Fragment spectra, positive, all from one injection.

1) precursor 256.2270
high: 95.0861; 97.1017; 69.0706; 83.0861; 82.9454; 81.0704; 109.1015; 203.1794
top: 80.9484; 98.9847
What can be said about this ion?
C15H30NO2+; most likely C15H26O2 as [M+NH4]+. No structure assigned. Retention time: 628 s.
Peak assignments: m/z 203.1794 C15H23+; m/z 109.1015 C8H13+; m/z 97.1017 C7H13+; m/z 95.0861 C7H11+; m/z 83.0861 C6H11+; m/z 81.0704 C6H9+; m/z 69.0706 C5H9+

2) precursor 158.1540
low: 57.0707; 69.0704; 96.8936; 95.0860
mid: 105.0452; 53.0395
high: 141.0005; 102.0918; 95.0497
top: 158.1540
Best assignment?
C9H20NO+; most likely C9H19NO as [M+H]+. No structure assigned. Retention time: 628 s.

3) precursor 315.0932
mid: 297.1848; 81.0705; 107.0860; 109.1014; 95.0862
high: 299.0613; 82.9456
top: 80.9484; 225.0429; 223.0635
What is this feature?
Small ions: 109.1014 C8H13+, 107.0860 C8H11+, 95.0862 C7H11+, 81.0705 C6H9+. No confident formula. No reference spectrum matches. Retention time: 628 s.

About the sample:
Source given for the study: Bathymodiolus antarcticus|1684310
Mass spectrometer: Q Exactive
Preparation in this study: Gill filament tissue extracts analysed by UPLC-MS/MS on a Q Exactive.
Material: gill filament
Project: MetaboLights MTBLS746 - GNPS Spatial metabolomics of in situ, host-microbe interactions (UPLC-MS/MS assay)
Keywords: GNPS Metabolomics MetaboLights
